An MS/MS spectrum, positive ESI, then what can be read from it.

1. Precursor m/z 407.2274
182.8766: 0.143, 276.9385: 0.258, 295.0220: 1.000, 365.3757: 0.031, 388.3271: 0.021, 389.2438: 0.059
The ion is C20H39O4S2+. A better scan would help confirm this. Much of the strong signal is not assigned to this ion. Retention time: 1778 s.

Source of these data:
Species: Mus musculus
MS platform: LTQ Orbitrap Velos
Sample: extract: MPLEx chloroform/methanol, lipid phase; treatment: wild-type West Nile virus; material: brain cortex; time: 1 days; strain: C57BL/6J; method: LC-MS/MS lipidomics, positive mode, C18 150 mm
Dataset: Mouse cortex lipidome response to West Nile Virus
Keywords: omics, lipidomics, WNV
